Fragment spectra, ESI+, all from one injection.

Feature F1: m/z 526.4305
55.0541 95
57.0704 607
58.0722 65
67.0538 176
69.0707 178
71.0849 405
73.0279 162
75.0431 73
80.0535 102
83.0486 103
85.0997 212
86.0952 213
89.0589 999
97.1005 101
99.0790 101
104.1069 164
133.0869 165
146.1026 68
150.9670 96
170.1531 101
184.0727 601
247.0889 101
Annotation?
By mass alone: 104.1069 C5H14NO+, 97.1005 C7H13+, 89.0589 C4H9O2+, 75.0431 C3H7O2+, 73.0279 C3H5O2+, 71.0849 C5H11+, 69.0707 C5H9+, 67.0538 C5H7+, 57.0704 C4H9+, 55.0541 C4H7+. Commonly read as 104.1069 (choline), 89.0589 (polyethylene glycol unit), though other structures fit. Elutes at 5.6 min.

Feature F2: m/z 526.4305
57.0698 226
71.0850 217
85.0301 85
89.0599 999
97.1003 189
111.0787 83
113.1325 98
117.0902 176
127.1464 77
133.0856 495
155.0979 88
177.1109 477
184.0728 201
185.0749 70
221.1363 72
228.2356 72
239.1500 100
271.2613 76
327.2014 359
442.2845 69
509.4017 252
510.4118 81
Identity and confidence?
Likely formula C27H56O8 ([M+NH4]+, ion C27H60NO8+). Class: Organooxygen compounds. Confidence 0.74. Elutes at 5.6 min.
Chance of each structure for C27H56O8 [M+NH4]+: CCCCCCCCCCCCCOCCOCCOCCOCCOCCOCCOCCO, p=0.32; not listed, p=0.68
Peak formulas, by exact mass: 57.0698 C4H9+; 71.0850 C5H11+; 97.1003 C7H13+; 113.1325 C8H17+; 117.0902 C6H13O2+; 184.0728 C9H12O4+•; 239.1500 C10H23O6+; 327.2014 C14H31O8+; 509.4017 C27H57O8+

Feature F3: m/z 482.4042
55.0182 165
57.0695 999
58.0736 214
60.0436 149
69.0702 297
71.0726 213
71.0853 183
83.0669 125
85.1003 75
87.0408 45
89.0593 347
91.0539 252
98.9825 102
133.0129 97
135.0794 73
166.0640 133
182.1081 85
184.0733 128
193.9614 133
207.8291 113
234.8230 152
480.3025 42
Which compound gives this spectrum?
The ion is C25H56NO7+. Class: Organooxygen compounds. A better scan would help confirm this. Confidence 0.95. Elutes at 5.6 min.
Peak formulas, by exact mass: 55.0182 C3H3O+; 57.0695 C4H9+; 69.0702 C5H9+; 71.0853 C5H11+; 85.1003 C6H13+; 91.0539 C7H7+; 133.0129 C4H5O5+; 135.0794 C9H11O+

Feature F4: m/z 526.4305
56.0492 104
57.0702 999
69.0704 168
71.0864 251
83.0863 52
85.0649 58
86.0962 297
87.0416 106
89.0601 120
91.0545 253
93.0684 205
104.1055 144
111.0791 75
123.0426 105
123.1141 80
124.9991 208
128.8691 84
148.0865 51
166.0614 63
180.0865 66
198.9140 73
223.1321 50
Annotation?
Tentative composition C27H60NO8+. Confidence 0.57. Elutes at 5.6 min.
Peak formulas, by exact mass: 57.0702 C4H9+; 69.0704 C5H9+; 71.0864 C5H11+; 83.0863 C6H11+; 85.0649 C5H9O+; 91.0545 C7H7+; 180.0865 C6H14NO5+; 223.1321 C13H19O3+

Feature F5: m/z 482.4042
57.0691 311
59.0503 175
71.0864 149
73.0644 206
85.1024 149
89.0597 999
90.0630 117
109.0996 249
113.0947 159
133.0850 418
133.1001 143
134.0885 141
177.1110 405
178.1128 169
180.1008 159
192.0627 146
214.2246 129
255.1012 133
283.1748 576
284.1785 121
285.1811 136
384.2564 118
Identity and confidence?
The ion is C25H56NO7+. A better scan would help confirm this. Elutes at 5.6 min.

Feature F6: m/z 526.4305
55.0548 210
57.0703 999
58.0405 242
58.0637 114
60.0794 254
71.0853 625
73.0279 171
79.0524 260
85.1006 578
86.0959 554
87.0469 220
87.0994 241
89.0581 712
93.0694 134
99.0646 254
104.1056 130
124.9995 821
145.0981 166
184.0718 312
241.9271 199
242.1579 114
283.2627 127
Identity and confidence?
By mass alone: 93.0694 C7H9+, 86.0959 C5H12N+, 85.1006 C6H13+, 73.0279 C3H5O2+, 71.0853 C5H11+, 57.0703 C4H9+, 55.0548 C4H7+. Elutes at 5.6 min.

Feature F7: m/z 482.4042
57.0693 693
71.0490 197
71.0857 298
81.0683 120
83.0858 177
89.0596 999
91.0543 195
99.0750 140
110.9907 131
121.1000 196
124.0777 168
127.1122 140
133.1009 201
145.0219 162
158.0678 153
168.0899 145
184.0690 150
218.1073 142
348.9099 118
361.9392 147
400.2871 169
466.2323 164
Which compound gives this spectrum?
Likely formula C25H52O7 ([M+NH4]+, ion C25H56NO7+). Class: Organooxygen compounds. A better scan would help confirm this. Confidence 0.92. Elutes at 5.6 min.
Chance of each structure for C25H52O7 [M+NH4]+: CCCCCCCCCCCCCOCCOCCOCCOCCOCCOCCO, p=0.43; not listed, p=0.57
Peak formulas, by exact mass: 57.0693 C4H9+; 71.0490 C4H7O+; 71.0857 C5H11+; 83.0858 C6H11+; 91.0543 C7H7+; 127.1122 C8H15O+; 133.1009 C10H13+

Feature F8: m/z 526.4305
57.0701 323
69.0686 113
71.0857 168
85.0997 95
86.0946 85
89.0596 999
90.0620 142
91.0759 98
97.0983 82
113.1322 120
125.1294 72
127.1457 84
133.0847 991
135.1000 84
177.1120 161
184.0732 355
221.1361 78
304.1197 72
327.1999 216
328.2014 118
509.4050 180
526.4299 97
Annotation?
Precursor loses NH3 to 509.4050. By mass alone: 113.1322 C8H17+, 91.0759 C4H11O2+, 89.0596 C4H9O2+, 71.0857 C5H11+, 57.0701 C4H9+. Commonly read as 89.0596 (polyethylene glycol unit), though other structures fit. Elutes at 5.6 min.

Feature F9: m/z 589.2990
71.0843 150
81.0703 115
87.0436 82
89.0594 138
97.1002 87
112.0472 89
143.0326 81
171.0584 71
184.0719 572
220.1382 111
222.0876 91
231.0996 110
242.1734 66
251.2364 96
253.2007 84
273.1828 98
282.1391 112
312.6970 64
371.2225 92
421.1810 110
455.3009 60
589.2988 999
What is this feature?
By mass alone: 89.0594 C4H9O2+, 87.0436 C4H7O2+, 81.0703 C6H9+. Commonly read as 89.0594 (polyethylene glycol unit), though other structures fit. Elutes at 5.6 min.

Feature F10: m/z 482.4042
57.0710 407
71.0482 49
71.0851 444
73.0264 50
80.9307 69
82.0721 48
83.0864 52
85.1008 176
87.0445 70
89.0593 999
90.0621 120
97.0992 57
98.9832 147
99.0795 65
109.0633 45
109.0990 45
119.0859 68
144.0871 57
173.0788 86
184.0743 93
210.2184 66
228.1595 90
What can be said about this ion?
Likely formula C25H52O7 ([M+NH4]+, ion C25H56NO7+). Class: Organooxygen compounds. A better scan would help confirm this. Confidence 0.92. Elutes at 5.6 min.
Chance of each structure for C25H52O7 [M+NH4]+: CCCCCCCCCCCCCOCCOCCOCCOCCOCCOCCO, p=0.43; not listed, p=0.57
Peak formulas, by exact mass: 71.0482 C4H7O+; 71.0851 C5H11+; 83.0864 C6H11+; 85.1008 C6H13+; 87.0445 C4H7O2+; 99.0795 C6H11O+; 119.0859 C9H11+; 228.1595 C12H22NO3+

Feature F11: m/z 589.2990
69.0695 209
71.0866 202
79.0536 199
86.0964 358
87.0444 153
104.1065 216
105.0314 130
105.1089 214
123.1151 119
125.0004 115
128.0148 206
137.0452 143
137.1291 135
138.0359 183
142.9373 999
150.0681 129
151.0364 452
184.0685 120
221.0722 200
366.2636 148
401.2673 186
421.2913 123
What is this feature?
By mass alone: 104.1065 C5H14NO+, 87.0444 C4H7O2+, 86.0964 C5H12N+, 79.0536 C6H7+, 69.0695 C5H9+. Commonly read as 104.1065 (choline), 86.0964 (leucine or isoleucine immonium), though other structures fit. Elutes at 5.6 min.

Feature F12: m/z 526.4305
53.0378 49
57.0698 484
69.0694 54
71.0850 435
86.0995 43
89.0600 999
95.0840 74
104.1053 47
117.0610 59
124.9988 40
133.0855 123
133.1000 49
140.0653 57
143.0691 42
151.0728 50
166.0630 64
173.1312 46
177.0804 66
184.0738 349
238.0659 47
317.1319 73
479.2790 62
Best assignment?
By mass alone: 89.0600 C4H9O2+, 71.0850 C5H11+, 69.0694 C5H9+, 57.0698 C4H9+. Commonly read as 89.0600 (polyethylene glycol unit), though other structures fit. Elutes at 5.6 min.

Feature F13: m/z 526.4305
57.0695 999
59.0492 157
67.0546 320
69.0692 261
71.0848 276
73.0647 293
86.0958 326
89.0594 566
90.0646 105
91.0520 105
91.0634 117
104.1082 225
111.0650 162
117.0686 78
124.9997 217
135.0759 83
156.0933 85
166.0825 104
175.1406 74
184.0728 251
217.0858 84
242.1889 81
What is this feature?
Tentative composition C27H60NO8+. A better scan would help confirm this. Confidence 0.72. Elutes at 5.6 min.
Peak formulas, by exact mass: 57.0695 C4H9+; 59.0492 C3H7O+; 67.0546 C5H7+; 69.0692 C5H9+; 71.0848 C5H11+; 73.0647 C4H9O+; 184.0728 C9H12O4+•; 242.1889 C17H24N+

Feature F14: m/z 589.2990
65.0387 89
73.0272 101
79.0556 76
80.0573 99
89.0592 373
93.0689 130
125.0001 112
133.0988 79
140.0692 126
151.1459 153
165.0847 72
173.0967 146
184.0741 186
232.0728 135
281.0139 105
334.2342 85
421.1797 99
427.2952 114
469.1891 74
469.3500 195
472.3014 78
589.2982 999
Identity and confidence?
By mass alone: 89.0592 C4H9O2+, 65.0387 C5H5+. Commonly read as 89.0592 (polyethylene glycol unit), though other structures fit. Elutes at 5.6 min.

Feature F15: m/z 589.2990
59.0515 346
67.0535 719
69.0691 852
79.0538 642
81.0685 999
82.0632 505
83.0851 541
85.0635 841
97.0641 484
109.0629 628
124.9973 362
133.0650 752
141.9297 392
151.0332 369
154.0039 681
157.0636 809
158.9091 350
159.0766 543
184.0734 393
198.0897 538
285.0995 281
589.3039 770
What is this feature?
By mass alone: 83.0851 C6H11+, 79.0538 C6H7+, 69.0691 C5H9+, 67.0535 C5H7+. Elutes at 5.6 min.

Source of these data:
Sample origin: Tunicata
Acquired on: 6545 Q-TOF LC/MS
Preparation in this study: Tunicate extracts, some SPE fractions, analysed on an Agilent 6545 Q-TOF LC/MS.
Method: Agilent 6545 Q-TOF LC/MS
Material: tunicate
Data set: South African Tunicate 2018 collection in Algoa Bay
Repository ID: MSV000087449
